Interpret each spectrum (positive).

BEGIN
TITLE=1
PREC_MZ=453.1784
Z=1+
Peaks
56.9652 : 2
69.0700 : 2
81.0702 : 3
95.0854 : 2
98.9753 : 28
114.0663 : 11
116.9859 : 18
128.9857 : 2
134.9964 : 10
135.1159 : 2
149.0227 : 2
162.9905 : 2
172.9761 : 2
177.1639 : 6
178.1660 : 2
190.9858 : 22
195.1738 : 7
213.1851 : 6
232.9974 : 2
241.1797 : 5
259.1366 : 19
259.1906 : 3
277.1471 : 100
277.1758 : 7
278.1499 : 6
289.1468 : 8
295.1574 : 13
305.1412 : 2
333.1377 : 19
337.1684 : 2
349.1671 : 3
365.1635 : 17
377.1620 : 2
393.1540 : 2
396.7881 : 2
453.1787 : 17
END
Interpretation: Mass differences fit C6H8O6 to 277.1471. Small ions: 114.0663 C4H8N3O+. No confident formula. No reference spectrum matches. tR 4.7 min.

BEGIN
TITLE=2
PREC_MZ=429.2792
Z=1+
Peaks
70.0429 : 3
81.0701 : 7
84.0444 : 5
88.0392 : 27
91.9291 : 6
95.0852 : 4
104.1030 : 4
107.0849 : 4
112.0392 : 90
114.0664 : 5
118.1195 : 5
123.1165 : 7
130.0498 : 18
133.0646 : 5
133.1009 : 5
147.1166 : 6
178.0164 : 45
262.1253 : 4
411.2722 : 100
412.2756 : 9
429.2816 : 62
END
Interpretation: Small ions: 147.1166 C11H15+, 130.0498 C5H8NO3+, 123.1165 C9H15+, 112.0392 C5H6NO2+, 88.0392 C3H6NO2+, 81.0701 C6H9+. No confident formula. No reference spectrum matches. tR 5.3 min.

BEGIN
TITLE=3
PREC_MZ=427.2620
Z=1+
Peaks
55.9955 : 4
81.0698 : 5 C6H9+
83.0492 : 35 C5H7O+
109.9159 : 5
114.0658 : 7
121.1012 : 100 C9H13+
123.1168 : 6 C9H15+
133.0647 : 22 C9H9O+
186.1846 : 5 C11H24NO+
202.1068 : 7 C9H16NO4+
219.1748 : 40 C15H23O+
318.8547 : 6
END
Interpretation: Ion formula probably C22H39N2O4S+. Confidence 0.51. tR 5.3 min.

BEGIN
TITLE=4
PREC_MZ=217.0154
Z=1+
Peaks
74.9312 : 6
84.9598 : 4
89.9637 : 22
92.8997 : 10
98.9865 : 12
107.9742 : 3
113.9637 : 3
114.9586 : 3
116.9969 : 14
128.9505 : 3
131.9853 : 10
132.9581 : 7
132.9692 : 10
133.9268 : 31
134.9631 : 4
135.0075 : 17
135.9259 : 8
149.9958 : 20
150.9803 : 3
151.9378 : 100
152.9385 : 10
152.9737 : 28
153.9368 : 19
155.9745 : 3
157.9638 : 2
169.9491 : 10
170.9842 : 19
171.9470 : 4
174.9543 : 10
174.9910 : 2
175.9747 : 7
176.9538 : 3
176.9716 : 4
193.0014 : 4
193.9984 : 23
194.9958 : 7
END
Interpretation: Reads as inorganic or metal-containing ion. Confidence 0.80. tR 12.0 min.

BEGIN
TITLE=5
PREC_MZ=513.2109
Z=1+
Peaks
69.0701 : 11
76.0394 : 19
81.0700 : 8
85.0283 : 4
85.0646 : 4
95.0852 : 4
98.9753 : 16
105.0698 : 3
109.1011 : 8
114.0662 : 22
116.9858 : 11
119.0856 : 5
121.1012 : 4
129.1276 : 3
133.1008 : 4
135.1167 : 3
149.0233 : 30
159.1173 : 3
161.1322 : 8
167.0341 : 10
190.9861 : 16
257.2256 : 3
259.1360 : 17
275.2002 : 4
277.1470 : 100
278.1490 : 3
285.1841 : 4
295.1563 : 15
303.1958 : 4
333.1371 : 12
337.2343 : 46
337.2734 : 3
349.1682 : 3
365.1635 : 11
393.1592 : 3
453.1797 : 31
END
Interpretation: Small ions: 161.1322 C12H17+, 114.0662 C4H8N3O+, 109.1011 C8H13+, 81.0700 C6H9+, 76.0394 C2H6NO2+, 69.0701 C5H9+. No confident formula. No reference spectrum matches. tR 4.8 min.

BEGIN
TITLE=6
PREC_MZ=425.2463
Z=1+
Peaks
76.0217 : 7 C2H6NS+
114.0662 : 1
118.0320 : 13 C4H8NOS+
119.0854 : 100 C9H11+
120.0887 : 4
122.0269 : 31 C3H8NO2S+
130.0497 : 2
146.0269 : 13 C5H8NO2S+
161.0961 : 3
164.0375 : 32 C5H10NO3S+
217.1586 : 41 C15H21O+
218.1622 : 3
END
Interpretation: Ion formula probably C22H37N2O4S+. This ion alone may not settle the call. Confidence 0.70. tR 5.1 min.

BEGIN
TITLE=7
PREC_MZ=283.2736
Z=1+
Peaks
55.0547 : 2
57.0704 : 3
61.0404 : 1
69.0701 : 12 C5H9+
83.0857 : 8 C6H11+
85.1012 : 2
89.0593 : 5
97.1012 : 4
114.0661 : 2
126.9191 : 1
208.8837 : 3
212.0954 : 2
218.8689 : 2
231.8990 : 3
236.8777 : 6
240.2684 : 100 C16H34N+ (loss of HNCO)
241.2716 : 11
241.8840 : 3
259.8936 : 3
END
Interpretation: C17H35N2O+; most likely C17H34N2O as [M+H]+. No structure assigned. Confidence 0.80. tR 7.1 min.
Structure candidates for C17H34N2O [M+H]+, most likely first: [(Z)-hexadec-7-enyl]urea, CCCCCCCCC=CCCCCCCNC(N)=O 0.44; other 0.56

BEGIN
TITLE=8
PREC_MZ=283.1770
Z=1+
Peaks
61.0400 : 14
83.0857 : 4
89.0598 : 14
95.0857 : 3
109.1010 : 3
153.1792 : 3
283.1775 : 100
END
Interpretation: Small ions: 109.1010 C8H13+, 95.0857 C7H11+, 89.0598 C4H9O2+, 83.0857 C6H11+. Possible markers: 89.0598 (polyethylene glycol unit). Formula candidates: C13H23N4O3+ (score 0.11, explains 88%). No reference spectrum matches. tR 5.4 min.

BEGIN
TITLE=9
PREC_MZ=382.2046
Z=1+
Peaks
69.0337 : 64 C4H5O+
79.0542 : 2
81.0700 : 3
83.0492 : 3
85.0283 : 2
93.0698 : 22 C7H9+
95.0490 : 3
95.0854 : 1
107.0855 : 33 C8H11+
119.0853 : 6 C9H11+
121.0631 : 2
121.1009 : 15 C9H13+
125.0963 : 15 C8H13O+
130.0501 : 2
135.1168 : 23 C10H15+
145.1011 : 3
146.0266 : 3
161.1329 : 5 C12H17+
163.1117 : 100 C11H15O+
164.1149 : 3
201.1635 : 3
219.1740 : 21 C15H23O+
END
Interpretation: Ion formula probably C20H32NO4S+. Confidence 0.86. tR 5.4 min.

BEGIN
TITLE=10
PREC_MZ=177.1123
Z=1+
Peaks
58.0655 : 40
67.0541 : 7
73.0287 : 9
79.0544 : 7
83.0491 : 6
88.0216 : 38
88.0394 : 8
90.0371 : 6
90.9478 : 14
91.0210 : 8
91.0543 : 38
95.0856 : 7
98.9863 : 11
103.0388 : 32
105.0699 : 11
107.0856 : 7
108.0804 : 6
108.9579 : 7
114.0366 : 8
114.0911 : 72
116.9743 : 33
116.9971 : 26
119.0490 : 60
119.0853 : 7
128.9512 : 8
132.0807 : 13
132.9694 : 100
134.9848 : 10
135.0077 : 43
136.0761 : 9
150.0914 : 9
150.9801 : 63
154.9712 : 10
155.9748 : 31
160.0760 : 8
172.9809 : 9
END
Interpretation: Ion formula probably C8H17O4+. The call may need more than this one scan. Some main peaks are unassigned, so the spectrum may be mixed. tR 5.5 min.

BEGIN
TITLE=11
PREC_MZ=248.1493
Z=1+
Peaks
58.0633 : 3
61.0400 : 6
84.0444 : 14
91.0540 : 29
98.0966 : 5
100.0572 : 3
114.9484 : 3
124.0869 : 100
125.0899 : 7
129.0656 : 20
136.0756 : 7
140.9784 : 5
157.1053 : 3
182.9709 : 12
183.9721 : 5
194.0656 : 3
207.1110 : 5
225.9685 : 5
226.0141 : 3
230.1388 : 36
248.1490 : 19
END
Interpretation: Ion formula probably C11H22NO5+. The call may need more than this one scan. tR 8.0 min.

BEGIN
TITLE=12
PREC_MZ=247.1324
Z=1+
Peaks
61.0400 : 5
69.0701 : 8 C5H9+
81.0700 : 4
84.0444 : 12
84.9598 : 11
91.0542 : 24 C7H7+
93.0699 : 4
98.9757 : 2
98.9867 : 5
99.0804 : 2
101.0599 : 3
102.9700 : 2
105.0699 : 20 C8H9+
107.0850 : 2
116.9859 : 2
116.9969 : 6
119.0854 : 19 C9H11+
124.0860 : 7
129.0657 : 17
131.0487 : 9 C9H7O+
135.0076 : 6
136.0756 : 7
144.9921 : 12
147.1165 : 6 C11H15+
149.0597 : 100 C9H9O2+ (loss of C6H10O)
150.0629 : 5
163.0025 : 48
164.0058 : 3
181.0131 : 6
187.1479 : 4
205.0240 : 2
228.1228 : 3
229.1228 : 3
229.1588 : 2
230.1386 : 5
247.1334 : 7 precursor
END
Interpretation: C15H19O3+; most likely C15H18O3 as [M+H]+. No structure assigned. Confidence 0.82. tR 4.9 min.
Structure candidates for C15H18O3 [M+H]+, most likely first: 4-[(2R)-6-methyl-4-oxohept-5-en-2-yl]benzoic acid, CC(C)=CC(=O)CC(C)c1ccc(C(=O)O)cc1 0.24; other 0.76

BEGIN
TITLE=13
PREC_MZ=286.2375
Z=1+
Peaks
57.0703 : 6 C4H9+
71.0858 : 8 C5H11+
81.0702 : 6 C6H9+
85.0287 : 11 C4H5O2+
86.0965 : 100 C5H12N+
101.0713 : 4
132.1017 : 80 C6H14NO2+
133.9676 : 5
194.8096 : 5
221.9724 : 6
END
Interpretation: [M+H]+ of C16H31NO3; a weak lead is 2-(decanoylamino)hexanoic acid, CCCCCCCCCC(=O)NC(CCCC)C(=O)O or something close to it. Class: Carboxylic acids and derivatives. Confidence 0.51. tR 6.0 min.
Structure candidates for C16H31NO3 [M+H]+, most likely first: Leu-C10:0, CCCCCCCCCC(=O)NC(CC(C)C)C(=O)O 0.30; 2-(decanoylamino)hexanoic acid, CCCCCCCCCC(=O)NC(CCCC)C(=O)O 0.04; 2-(decanoylamino)-3-methylpentanoic acid, CCCCCCCCCC(=O)NC(C(=O)O)C(C)CC (in silico) 0.03; other 0.63

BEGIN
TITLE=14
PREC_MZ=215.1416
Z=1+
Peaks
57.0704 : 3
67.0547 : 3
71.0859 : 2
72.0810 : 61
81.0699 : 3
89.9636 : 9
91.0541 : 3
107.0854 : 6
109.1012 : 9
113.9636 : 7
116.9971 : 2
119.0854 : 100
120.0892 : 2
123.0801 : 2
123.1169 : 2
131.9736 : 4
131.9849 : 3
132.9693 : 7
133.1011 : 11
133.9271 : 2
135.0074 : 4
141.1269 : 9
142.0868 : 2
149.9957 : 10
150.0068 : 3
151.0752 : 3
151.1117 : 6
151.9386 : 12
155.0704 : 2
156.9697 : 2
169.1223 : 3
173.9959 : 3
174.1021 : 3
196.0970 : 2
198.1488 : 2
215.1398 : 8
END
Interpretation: Small ions: 151.1117 C10H15O+, 133.1011 C10H13+, 119.0854 C9H11+, 109.1012 C8H13+, 107.0854 C8H11+. No confident formula. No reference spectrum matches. tR 5.2 min.

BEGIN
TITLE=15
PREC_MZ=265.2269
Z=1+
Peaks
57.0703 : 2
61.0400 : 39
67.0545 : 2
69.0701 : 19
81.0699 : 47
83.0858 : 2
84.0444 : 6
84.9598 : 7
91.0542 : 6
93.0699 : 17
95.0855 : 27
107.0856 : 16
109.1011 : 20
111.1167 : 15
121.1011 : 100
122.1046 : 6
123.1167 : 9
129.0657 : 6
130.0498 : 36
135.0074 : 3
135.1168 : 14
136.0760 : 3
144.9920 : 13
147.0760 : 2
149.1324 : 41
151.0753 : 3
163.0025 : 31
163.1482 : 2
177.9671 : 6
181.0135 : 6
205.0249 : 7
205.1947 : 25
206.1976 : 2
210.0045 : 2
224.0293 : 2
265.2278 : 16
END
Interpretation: Small ions: 149.1324 C11H17+, 135.1168 C10H15+, 123.1167 C9H15+, 121.1011 C9H13+, 111.1167 C8H15+, 109.1011 C8H13+, 107.0856 C8H11+, 95.0855 C7H11+, 93.0699 C7H9+, 91.0542 C7H7+, 84.0444 C4H6NO+, 81.0699 C6H9+, 69.0701 C5H9+. Formula candidates: C16H29N2O+ (score 0.36, explains 75%). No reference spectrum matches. tR 5.8 min.

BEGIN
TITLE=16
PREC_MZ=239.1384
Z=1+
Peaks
61.0400 : 3
69.0702 : 4
70.0654 : 19 C4H8N+
79.0546 : 3
81.0700 : 4 C6H9+
83.0858 : 4
84.0808 : 3
89.0597 : 30
91.0543 : 3
93.0698 : 3
95.0855 : 4 C7H11+
105.0334 : 14 C7H5O+
107.0855 : 4
109.1012 : 3
114.0663 : 21
119.0857 : 4 C9H11+
126.0551 : 3
133.0862 : 11
134.0962 : 43 C9H12N+
137.0968 : 3
140.0705 : 4 C7H10NO2+ (loss of C5H9NO)
154.0861 : 4
154.9706 : 9
159.0189 : 3
161.0519 : 9
165.1026 : 13 C9H13N2O+ (loss of C3H6O2)
172.9815 : 3
177.0293 : 10
179.0190 : 3
179.0622 : 3
192.1027 : 3
194.0925 : 12
196.1328 : 100 C11H18NO2+ (loss of HNCO)
197.1284 : 4 C10H17N2O2+ (loss of C2H2O)
221.1526 : 5
239.1393 : 13 precursor
END
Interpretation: C12H19N2O3+; most likely C12H18N2O3 as [M+H]+. No structure assigned. Confidence 0.77. tR 5.0 min.
Structure candidates for C12H18N2O3 [M+H]+, most likely first: Secobarbital, C=CCC1(C(C)CCC)C(O)=NC(=O)N=C1O 0.17; 5-pentyl-5-prop-1-en-2-yl-1,3-diazinane-2,4,6-trione, C=C(C)C1(CCCCC)C(=O)NC(=O)NC1=O 0.04; other 0.79

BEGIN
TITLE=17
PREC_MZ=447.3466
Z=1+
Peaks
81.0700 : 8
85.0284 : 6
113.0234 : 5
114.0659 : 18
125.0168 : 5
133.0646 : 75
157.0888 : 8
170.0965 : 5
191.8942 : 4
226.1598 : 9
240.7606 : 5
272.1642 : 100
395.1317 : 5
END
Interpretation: Small ions: 170.0965 C12H12N+, 114.0659 C4H8N3O+, 85.0284 C4H5O2+, 81.0700 C6H9+. No confident formula. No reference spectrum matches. tR 5.1 min.

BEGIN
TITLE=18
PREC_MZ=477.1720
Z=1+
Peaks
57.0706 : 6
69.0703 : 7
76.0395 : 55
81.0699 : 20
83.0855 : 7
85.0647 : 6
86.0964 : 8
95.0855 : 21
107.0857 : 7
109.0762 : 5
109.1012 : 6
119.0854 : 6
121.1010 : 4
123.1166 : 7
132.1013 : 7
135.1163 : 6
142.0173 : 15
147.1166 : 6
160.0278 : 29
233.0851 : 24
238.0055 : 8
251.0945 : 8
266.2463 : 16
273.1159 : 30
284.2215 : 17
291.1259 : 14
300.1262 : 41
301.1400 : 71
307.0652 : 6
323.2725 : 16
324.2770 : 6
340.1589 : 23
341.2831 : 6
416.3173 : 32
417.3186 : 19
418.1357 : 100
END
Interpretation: Mass differences fit C6H8O6 to 301.1400. Small ions: 147.1166 C11H15+, 135.1163 C10H15+, 123.1166 C9H15+, 119.0854 C9H11+, 109.1012 C8H13+, 107.0857 C8H11+, 95.0855 C7H11+, 86.0964 C5H12N+, 85.0647 C5H9O+, 83.0855 C6H11+, 81.0699 C6H9+, 76.0395 C2H6NO2+, 69.0703 C5H9+. No confident formula. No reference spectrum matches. tR 5.1 min.

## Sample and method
Species: Homo sapiens
Instrument: Q Exactive
Material: urine
Clinical group: type 1 diabetes, overweight
Method: C18 RP-UHPLC, positive mode, Q Exactive
Project: IIN - Seed Urine Data
Repository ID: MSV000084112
